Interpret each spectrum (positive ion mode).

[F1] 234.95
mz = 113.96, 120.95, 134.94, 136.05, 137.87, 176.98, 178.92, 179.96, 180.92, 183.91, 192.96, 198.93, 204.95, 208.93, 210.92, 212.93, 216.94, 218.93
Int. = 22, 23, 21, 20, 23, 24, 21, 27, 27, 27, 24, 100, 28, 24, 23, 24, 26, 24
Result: Reads as inorganic or metal-containing ion. Confidence 0.65. Eluted at 92 s.

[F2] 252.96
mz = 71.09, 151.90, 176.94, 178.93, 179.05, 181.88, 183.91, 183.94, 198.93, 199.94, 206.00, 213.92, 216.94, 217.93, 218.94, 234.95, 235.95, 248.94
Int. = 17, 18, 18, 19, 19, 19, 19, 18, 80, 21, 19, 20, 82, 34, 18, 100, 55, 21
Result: Reads as inorganic or metal-containing ion. Confidence 0.65. Eluted at 105 s.

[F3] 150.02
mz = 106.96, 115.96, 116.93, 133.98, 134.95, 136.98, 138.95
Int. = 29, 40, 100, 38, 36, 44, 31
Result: Reads as inorganic or metal-containing ion. Confidence 0.65. Eluted at 105 s.

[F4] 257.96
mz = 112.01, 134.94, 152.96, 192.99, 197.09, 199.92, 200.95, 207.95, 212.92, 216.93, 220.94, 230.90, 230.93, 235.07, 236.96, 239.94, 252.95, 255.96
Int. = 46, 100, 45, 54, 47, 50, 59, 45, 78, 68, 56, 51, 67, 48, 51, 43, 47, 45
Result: Reads as inorganic or metal-containing ion. Confidence 0.65. Eluted at 110 s.

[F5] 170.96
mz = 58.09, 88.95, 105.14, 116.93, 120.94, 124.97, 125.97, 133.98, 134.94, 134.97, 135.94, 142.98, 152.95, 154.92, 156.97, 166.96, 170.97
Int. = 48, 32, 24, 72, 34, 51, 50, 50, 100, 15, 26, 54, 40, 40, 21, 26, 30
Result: Reads as inorganic or metal-containing ion. Confidence 0.65. Eluted at 111 s.

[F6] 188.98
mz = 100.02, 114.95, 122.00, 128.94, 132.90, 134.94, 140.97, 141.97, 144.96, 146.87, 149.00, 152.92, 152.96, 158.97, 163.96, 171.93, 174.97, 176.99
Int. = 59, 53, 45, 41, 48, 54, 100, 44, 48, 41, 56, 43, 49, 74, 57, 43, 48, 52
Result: Reads as inorganic or metal-containing ion. Confidence 0.65. Eluted at 112 s.

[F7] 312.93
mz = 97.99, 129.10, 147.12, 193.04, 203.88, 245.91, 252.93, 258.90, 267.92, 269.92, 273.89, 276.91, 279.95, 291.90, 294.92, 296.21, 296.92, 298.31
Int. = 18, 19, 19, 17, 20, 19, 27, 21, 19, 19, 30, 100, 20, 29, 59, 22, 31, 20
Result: Reads as inorganic or metal-containing ion. Confidence 0.65. Eluted at 113 s.

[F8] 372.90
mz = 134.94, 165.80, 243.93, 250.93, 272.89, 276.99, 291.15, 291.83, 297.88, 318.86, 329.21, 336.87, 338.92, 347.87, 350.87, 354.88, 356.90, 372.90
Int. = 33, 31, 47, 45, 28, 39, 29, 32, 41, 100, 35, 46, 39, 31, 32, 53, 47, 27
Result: Reads as inorganic or metal-containing ion. Confidence 0.65. Eluted at 114 s.

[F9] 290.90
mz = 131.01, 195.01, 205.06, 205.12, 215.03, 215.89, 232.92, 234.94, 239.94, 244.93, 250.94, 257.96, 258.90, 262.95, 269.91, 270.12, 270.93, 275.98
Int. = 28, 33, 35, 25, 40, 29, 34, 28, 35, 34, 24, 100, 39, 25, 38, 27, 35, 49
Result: Reads as inorganic or metal-containing ion. Confidence 0.65. Eluted at 116 s.

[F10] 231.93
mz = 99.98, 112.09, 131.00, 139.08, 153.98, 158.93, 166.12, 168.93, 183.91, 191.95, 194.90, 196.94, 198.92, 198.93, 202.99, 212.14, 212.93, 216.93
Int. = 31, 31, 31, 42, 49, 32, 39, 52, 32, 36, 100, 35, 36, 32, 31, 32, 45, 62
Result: Reads as inorganic or metal-containing ion. Confidence 0.65. Eluted at 116 s.

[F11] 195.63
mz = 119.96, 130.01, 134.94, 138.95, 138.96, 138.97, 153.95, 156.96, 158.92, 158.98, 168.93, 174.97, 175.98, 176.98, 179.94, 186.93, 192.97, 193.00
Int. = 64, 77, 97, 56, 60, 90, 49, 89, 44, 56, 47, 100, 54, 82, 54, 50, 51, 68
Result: Reads as inorganic or metal-containing ion. Confidence 0.65. Eluted at 119 s.

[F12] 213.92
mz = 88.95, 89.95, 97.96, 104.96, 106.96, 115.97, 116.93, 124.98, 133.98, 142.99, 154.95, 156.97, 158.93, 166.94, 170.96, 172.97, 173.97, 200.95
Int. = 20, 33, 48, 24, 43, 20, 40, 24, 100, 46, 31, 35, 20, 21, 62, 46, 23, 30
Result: Reads as inorganic or metal-containing ion. Confidence 0.65. Eluted at 122 s.

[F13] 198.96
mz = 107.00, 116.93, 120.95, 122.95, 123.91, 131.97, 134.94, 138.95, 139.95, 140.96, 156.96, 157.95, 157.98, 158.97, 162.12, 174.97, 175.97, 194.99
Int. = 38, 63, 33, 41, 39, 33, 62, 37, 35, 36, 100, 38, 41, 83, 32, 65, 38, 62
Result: Reads as inorganic or metal-containing ion. Confidence 0.65. Eluted at 125 s.

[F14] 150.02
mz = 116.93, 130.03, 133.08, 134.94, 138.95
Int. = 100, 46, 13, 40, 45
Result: Reads as inorganic or metal-containing ion. Confidence 0.65. Eluted at 132 s.

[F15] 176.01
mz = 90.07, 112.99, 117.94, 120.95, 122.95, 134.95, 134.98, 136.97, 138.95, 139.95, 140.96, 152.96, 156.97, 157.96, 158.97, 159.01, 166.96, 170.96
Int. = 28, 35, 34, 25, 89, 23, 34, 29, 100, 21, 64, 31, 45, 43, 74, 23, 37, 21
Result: Reads as inorganic or metal-containing ion. Confidence 0.65. Eluted at 133 s.

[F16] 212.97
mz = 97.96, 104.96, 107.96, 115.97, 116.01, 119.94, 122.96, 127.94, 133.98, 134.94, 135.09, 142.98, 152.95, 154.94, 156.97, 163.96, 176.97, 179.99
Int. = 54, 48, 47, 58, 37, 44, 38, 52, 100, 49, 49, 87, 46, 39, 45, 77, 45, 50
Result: Reads as inorganic or metal-containing ion. Confidence 0.65. Eluted at 133 s.

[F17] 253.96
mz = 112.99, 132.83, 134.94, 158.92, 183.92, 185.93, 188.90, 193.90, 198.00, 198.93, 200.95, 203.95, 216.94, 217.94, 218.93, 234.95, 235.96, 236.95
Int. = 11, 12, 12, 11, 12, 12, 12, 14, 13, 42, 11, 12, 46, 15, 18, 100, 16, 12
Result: Reads as inorganic or metal-containing ion. Confidence 0.65. Eluted at 133 s.

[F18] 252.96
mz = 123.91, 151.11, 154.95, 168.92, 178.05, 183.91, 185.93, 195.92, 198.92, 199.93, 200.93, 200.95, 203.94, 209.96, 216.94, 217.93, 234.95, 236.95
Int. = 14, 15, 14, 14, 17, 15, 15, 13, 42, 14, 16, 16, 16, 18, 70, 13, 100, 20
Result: Reads as inorganic or metal-containing ion. Confidence 0.65. Eluted at 138 s.

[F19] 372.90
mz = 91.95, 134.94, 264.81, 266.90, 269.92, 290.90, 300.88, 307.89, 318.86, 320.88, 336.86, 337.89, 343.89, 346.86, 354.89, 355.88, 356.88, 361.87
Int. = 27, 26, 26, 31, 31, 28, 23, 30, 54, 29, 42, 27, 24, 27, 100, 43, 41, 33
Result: Reads as inorganic or metal-containing ion. Confidence 0.65. Eluted at 139 s.

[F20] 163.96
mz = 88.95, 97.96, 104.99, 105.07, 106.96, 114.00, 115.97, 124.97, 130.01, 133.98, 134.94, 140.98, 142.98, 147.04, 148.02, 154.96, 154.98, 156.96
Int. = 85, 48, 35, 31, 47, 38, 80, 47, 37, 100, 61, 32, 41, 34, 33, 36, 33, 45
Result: Reads as inorganic or metal-containing ion. Confidence 0.65. Eluted at 140 s.

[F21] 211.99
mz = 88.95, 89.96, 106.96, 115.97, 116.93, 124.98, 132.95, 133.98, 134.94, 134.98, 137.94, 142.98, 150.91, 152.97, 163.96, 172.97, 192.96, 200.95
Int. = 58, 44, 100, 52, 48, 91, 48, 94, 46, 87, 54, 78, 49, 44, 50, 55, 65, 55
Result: Reads as inorganic or metal-containing ion. Confidence 0.65. Eluted at 142 s.

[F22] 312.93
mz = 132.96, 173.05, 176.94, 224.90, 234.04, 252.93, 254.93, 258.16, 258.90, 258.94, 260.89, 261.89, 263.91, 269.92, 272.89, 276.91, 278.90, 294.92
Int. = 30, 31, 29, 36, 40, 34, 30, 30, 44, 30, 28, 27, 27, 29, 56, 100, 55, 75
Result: Reads as inorganic or metal-containing ion. Confidence 0.65. Eluted at 145 s.

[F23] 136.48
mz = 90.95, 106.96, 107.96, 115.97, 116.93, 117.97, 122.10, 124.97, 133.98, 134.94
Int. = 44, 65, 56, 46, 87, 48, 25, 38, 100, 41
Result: Reads as inorganic or metal-containing ion. Confidence 0.80. Eluted at 146 s.

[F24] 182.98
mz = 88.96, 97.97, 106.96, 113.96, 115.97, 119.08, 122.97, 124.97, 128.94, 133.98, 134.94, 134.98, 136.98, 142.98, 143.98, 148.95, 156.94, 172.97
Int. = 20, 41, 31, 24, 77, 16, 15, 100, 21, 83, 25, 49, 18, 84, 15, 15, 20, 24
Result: Reads as inorganic or metal-containing ion. Confidence 0.65. Eluted at 150 s.

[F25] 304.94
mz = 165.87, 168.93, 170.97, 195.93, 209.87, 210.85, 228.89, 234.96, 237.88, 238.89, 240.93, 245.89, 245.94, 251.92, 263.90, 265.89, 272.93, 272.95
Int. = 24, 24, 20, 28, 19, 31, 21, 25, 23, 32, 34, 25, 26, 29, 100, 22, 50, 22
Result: Reads as inorganic or metal-containing ion. Confidence 0.65. Eluted at 151 s.

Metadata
Organism listed for the study: Bryozoan and Tunicates
Mass spectrometer: maXis
Preparation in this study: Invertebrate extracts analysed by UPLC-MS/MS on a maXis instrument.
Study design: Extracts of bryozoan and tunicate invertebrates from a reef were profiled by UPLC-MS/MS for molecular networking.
This injection: material: invertebrate extract (bryozoan or tunicate); method: UPLC-MS/MS, maXis
Study: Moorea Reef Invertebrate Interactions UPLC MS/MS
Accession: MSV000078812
